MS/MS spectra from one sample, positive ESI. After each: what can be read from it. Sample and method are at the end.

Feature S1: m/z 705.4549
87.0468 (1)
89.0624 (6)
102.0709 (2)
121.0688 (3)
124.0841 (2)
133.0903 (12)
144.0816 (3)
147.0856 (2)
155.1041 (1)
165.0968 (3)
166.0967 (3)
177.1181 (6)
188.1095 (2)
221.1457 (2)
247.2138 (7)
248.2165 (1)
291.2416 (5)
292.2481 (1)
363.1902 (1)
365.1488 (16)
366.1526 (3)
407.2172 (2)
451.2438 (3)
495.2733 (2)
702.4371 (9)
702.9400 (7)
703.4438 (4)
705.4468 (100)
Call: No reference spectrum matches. Formula: undetermined. Low-mass fragments fit 166.0967 C8H12N3O+, 144.0816 C10H10N+. RT 7.0 min.

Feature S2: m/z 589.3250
97.1010 (13) [C7H13+]
111.0806 (9) [C7H11O+]
125.0962 (32) [C8H13O+]
133.0870 (7)
139.0752 (11) [C8H11O2+]
153.0918 (15) [C9H13O2+]
157.0863 (21) [C8H13O3+]
171.1007 (19) [C9H15O3+]
175.0974 (17) [C8H15O4+]
189.1133 (48)
213.1129 (39) [C11H17O4+]
214.1186 (10)
227.1292 (100)
228.1306 (8)
231.1247 (7)
245.1393 (14) [C12H21O5+]
371.2083 (6) [C19H31O7+]
379.1504 (9)
383.2068 (49) [C20H31O7+]
384.2125 (13)
397.2253 (24)
401.2177 (73) [C20H33O8+]
402.2231 (10)
415.2324 (29) [C21H35O8+]
416.2410 (8)
553.3040 (13)
571.3146 (21) [C29H47O11+]
572.3214 (8)
Call: Composition C29H49O12+; not identified further. Likely class: Glycerolipids. Confidence 0.99. RT 5.6 min.

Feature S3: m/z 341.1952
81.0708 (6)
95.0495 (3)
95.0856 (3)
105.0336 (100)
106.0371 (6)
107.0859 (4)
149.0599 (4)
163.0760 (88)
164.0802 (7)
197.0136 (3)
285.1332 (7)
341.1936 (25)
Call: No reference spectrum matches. Tentative formulas, best first: C18H29O6+ 0.50. If C18H29O6+: peaks explained: 285.1332 C14H21O6+, 163.0760 C10H11O2+, 107.0859 C8H11+, 105.0336 C7H5O+, 81.0708 C6H9+. RT 5.9 min.

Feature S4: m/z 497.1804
95.0858 (3) [C7H11+]
105.0340 (6) [C7H5O+]
133.0870 (3)
149.0599 (3) [C9H9O2+]
215.0234 (8)
233.0808 (12) [C13H13O4+]
261.1116 (12) [C15H17O4+]
285.0662 (5)
326.1095 (3)
381.0935 (7) [C19H18NaO7+]
382.1054 (3)
495.2588 (4)
495.3218 (4)
497.1794 (100) [C25H30NaO9+ (precursor)]
Call: Ion C25H30NaO9+, likely [M+Na]+ of C25H30O9; structure open. This scan alone may not settle the call. Confidence 0.81. RT 5.6 min.

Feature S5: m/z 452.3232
89.0581 (11)
101.0946 (8)
105.0332 (8) [C7H5O+]
107.0701 (7) [C4H11O3+]
109.1003 (3)
111.0439 (12) [C6H7O2+]
145.1230 (31) [C8H17O2+]
149.0583 (9)
155.0709 (100) [C8H11O3+]
156.0762 (12)
157.0864 (36) [C8H13O3+]
163.1332 (35) [C8H19O3+]
164.1336 (4)
173.0811 (19) [C8H13O4+]
197.0139 (7)
215.0237 (8)
217.1068 (14) [C10H17O5+]
255.1592 (17)
261.1347 (10)
273.1674 (4)
295.0733 (12)
317.1979 (30)
318.1987 (5)
331.1504 (3)
450.2525 (5)
Call: Tentatively Bis[2-(2-butoxyethoxy)ethyl] hexandioate, CCCCOCCOCCOC(=O)CCCCC(=O)OCCOCCOCCCC (C22H42O8, [M+NH4]+). Confidence 0.67. RT 6.7 min.
Ranked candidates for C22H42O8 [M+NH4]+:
  Bis[2-(2-butoxyethoxy)ethyl] hexandioate, CCCCOCCOCCOC(=O)CCCCC(=O)OCCOCCOCCCC 67%
  bis[2-[2-(2-methylpropoxy)ethoxy]ethyl] hexanedioate, CC(C)COCCOCCOC(=O)CCCCC(=O)OCCOCCOCC(C)C 5%
  something else 28%

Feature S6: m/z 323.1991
109.0049 (12) [C2H6O3P+]
136.9998 (100) [C3H6O4P+]
138.0045 (4)
138.9785 (3)
155.0104 (16) [C3H8O5P+]
156.9896 (5)
211.0744 (8)
215.0226 (5)
285.0559 (3)
Call: [M+H]+ of C15H31O5P, probably butyl 3-dibutoxyphosphorylpropanoate, CCCCOC(=O)CCP(=O)(OCCCC)OCCCC. Confidence 0.72. RT 6.5 min.
Ranked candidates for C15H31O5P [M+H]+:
  butyl 3-dibutoxyphosphorylpropanoate, CCCCOC(=O)CCP(=O)(OCCCC)OCCCC 72%
  something else 28%

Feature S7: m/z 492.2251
105.0338 (28) [C7H5O+]
119.0864 (5) [C9H11+]
149.0602 (100) [C9H9O2+]
150.0639 (18)
163.0766 (9)
193.0857 (12) [C11H13O3+]
197.0102 (4)
233.0802 (28) [C13H13O4+]
285.0704 (8)
381.0945 (23)
489.2867 (6)
489.3195 (6)
490.2930 (5)
490.3238 (6)
Call: Ion C25H34NO9+, likely [M+NH4]+ of C25H30O9; structure open. Another ion of the same compound would help confirm this. Confidence 0.78. RT 5.7 min.

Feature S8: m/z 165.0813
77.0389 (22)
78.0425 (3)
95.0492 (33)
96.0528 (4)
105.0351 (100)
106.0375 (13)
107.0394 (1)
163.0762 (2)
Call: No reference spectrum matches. Formula: undetermined. RT 6.8 min.

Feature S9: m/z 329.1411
91.0544 (1)
95.0489 (1)
95.0862 (1)
105.0335 (28) [C7H5O+]
106.0393 (2)
109.0650 (1)
119.0499 (28) [C8H7O+]
120.0530 (3)
121.1007 (2)
149.0603 (100) [C9H9O2+]
150.0611 (4)
163.0755 (39) [C10H11O2+]
164.0776 (3)
197.0097 (2)
311.1934 (2)
Call: Tentatively 2-(2-benzoyloxyethoxy)ethyl 4-methylbenzoate, Cc1ccc(C(=O)OCCOCCOC(=O)c2ccccc2)cc1 (C19H20O5, [M+H]+). Likely class: Benzene and substituted derivatives. Confidence 0.61. RT 6.4 min.
Ranked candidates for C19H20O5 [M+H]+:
  2-(2-benzoyloxyethoxy)ethyl 4-methylbenzoate, Cc1ccc(C(=O)OCCOCCOC(=O)c2ccccc2)cc1 61%
  something else 39%

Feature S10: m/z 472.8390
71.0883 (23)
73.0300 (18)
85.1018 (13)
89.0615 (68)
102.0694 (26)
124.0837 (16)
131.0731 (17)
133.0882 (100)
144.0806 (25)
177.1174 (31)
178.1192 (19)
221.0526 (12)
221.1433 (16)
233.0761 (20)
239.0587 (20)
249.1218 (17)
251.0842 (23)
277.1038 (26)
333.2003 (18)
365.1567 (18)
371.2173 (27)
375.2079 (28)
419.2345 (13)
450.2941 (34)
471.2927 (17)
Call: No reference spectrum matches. Formula: undetermined. Low-mass fragments fit 144.0806 C10H10N+, 85.1018 C6H13+. RT 7.2 min.

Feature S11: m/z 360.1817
77.0389 (1)
95.0493 (2)
105.0336 (95) [C7H5O+]
106.0371 (6)
160.9917 (2)
163.0759 (100) [C10H11O2+]
164.0792 (9)
179.0030 (4)
197.0125 (7)
215.0238 (11)
Call: Tentatively Di(propylene glycol) dibenzoate, CC(COCC(C)OC(=O)c1ccccc1)OC(=O)c1ccccc1 (C20H22O5, [M+NH4]+). Likely class: Benzene and substituted derivatives. Confidence 0.62. RT 6.7 min.
Ranked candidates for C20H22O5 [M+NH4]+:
  Di(propylene glycol) dibenzoate, CC(COCC(C)OC(=O)c1ccccc1)OC(=O)c1ccccc1 62%
  2-(2-benzoyloxypropoxy)propyl benzoate, CC(COC(=O)c1ccccc1)OCC(C)OC(=O)c1ccccc1 14%
  2-(1-benzoyloxypropan-2-yloxy)propyl benzoate, CC(COC(=O)c1ccccc1)OC(C)COC(=O)c1ccccc1 6%
  3-(3-benzoyloxypropoxy)propyl benzoate, O=C(OCCCOCCCOC(=O)c1ccccc1)c1ccccc1 4%
  something else 14%

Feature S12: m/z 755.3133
95.0482 (1)
131.0869 (1)
143.0717 (1)
161.0954 (2)
167.0868 (2)
173.0979 (2)
195.1194 (5)
211.1498 (2)
253.1600 (12) [C18H21O+]
254.1655 (2)
313.1808 (8) [C20H25O3+]
335.1664 (1)
365.1362 (2)
395.1875 (2)
409.1642 (4)
410.1607 (3)
455.2072 (3) [C17H36NaO12+]
515.2311 (5)
516.2316 (2)
575.2500 (8) [C21H44NaO16+]
576.2444 (2)
635.2729 (18) [C32H43O13+]
636.2770 (9)
695.2914 (41)
696.2943 (17)
697.3049 (3)
753.4673 (1)
755.3142 (100) [C34H52NaO17+ (precursor)]
Call: Best ion formula, uncertain: C34H52NaO17+. Confidence 0.67. RT 5.5 min.

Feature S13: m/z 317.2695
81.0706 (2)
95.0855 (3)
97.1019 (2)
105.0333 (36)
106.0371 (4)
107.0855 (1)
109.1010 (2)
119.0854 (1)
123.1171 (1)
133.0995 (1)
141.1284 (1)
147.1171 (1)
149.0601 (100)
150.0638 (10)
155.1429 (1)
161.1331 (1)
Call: Ion C18H37O4+, likely [M+H]+ of C18H36O4; structure open. RT 6.3 min.

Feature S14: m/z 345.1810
95.0508 (3)
105.0336 (90) [C7H5O+]
106.0350 (4)
163.0756 (100) [C10H11O2+]
164.0793 (16)
215.0263 (6)
233.0521 (5)
289.1187 (8) [C11H23NaO5P+]
343.1833 (3)
345.1805 (18) [C15H31NaO5P+ (precursor)]
Call: Tentatively butyl 3-dibutoxyphosphorylpropanoate, CCCCOC(=O)CCP(=O)(OCCCC)OCCCC (C15H31O5P, [M+Na]+). Another ion of the same compound would help confirm this. Confidence 0.68. RT 6.5 min.

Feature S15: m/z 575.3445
97.1006 (15) [C7H13+]
125.0961 (79) [C8H13O+]
143.1082 (10)
153.0918 (18) [C9H13O2+]
171.1010 (34) [C9H15O3+]
189.1128 (75) [C9H17O4+]
190.1162 (9)
227.0973 (8)
227.1285 (92) [C12H19O4+]
228.1314 (12)
245.1382 (23) [C12H21O5+]
246.1415 (8)
261.1112 (48) [C15H17O4+]
262.1169 (9)
293.2117 (8) [C18H29O3+]
337.1064 (100)
338.1084 (19)
365.1381 (34)
369.2289 (40) [C20H33O6+]
387.2413 (51)
388.2436 (12)
397.2243 (13) [C21H33O7+]
399.2375 (11) [C21H35O7+]
415.2330 (25) [C21H35O8+]
539.3226 (19) [C29H47O9+]
540.3267 (10)
557.3306 (19) [C29H49O10+]
558.3392 (9)
Call: Composition C29H51O11+; not identified further. Likely class: Glycerolipids. Confidence 0.98. RT 5.7 min.

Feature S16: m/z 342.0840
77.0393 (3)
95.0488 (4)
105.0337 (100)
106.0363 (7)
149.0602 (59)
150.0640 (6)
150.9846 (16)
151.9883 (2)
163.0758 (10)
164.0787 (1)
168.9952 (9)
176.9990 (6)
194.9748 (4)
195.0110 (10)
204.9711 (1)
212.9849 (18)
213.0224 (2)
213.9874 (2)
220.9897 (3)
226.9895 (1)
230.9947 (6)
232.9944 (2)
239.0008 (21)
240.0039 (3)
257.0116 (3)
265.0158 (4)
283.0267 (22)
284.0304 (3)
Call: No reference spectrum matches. Tentative formulas, best first: C9H23NNaO7P2+ 0.42. RT 6.0 min.

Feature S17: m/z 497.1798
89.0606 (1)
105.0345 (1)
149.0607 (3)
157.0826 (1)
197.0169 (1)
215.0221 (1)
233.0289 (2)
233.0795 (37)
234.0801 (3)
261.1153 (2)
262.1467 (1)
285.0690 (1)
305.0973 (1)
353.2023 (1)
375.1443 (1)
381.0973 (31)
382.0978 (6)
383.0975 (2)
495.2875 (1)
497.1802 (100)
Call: Composition C25H30NaO9+; not identified further. This scan alone may not settle the call. RT 5.7 min.

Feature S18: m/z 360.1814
105.0340 (72) [C7H5O+]
149.0580 (6)
163.0757 (100) [C10H11O2+]
164.0790 (12)
247.0825 (5)
Call: Tentatively Di(propylene glycol) dibenzoate, CC(COCC(C)OC(=O)c1ccccc1)OC(=O)c1ccccc1 (C20H22O5, [M+NH4]+). Likely class: Benzene and substituted derivatives. Confidence 0.63. RT 5.6 min.
Ranked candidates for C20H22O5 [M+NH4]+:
  Di(propylene glycol) dibenzoate, CC(COCC(C)OC(=O)c1ccccc1)OC(=O)c1ccccc1 63%
  2-(2-benzoyloxypropoxy)propyl benzoate, CC(COC(=O)c1ccccc1)OCC(C)OC(=O)c1ccccc1 14%
  2-(1-benzoyloxypropan-2-yloxy)propyl benzoate, CC(COC(=O)c1ccccc1)OC(C)COC(=O)c1ccccc1 6%
  3-(3-benzoyloxypropoxy)propyl benzoate, O=C(OCCCOCCCOC(=O)c1ccccc1)c1ccccc1 4%
  something else 13%

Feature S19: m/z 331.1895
105.0340 (35) [C7H5O+]
106.0360 (3)
119.0493 (7) [C8H7O+]
149.0598 (100) [C9H9O2+]
150.0406 (1)
150.0636 (9)
163.0757 (11) [C10H11O2+]
164.0813 (3)
197.0111 (2)
215.0207 (3)
311.1924 (2)
329.1981 (2)
331.1895 (4) [C18H28NaO4+ (precursor)]
Call: Tentatively 2-(2-heptoxyethoxy)ethyl benzoate, CCCCCCCOCCOCCOC(=O)c1ccccc1 (C18H28O4, [M+Na]+). Confidence 0.58. RT 6.4 min.
Ranked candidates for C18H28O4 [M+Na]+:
  2-(2-heptoxyethoxy)ethyl benzoate, CCCCCCCOCCOCCOC(=O)c1ccccc1 58%
  something else 42%

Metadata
Organism or sample type: Homo sapiens
Acquired on: maXis
Preparation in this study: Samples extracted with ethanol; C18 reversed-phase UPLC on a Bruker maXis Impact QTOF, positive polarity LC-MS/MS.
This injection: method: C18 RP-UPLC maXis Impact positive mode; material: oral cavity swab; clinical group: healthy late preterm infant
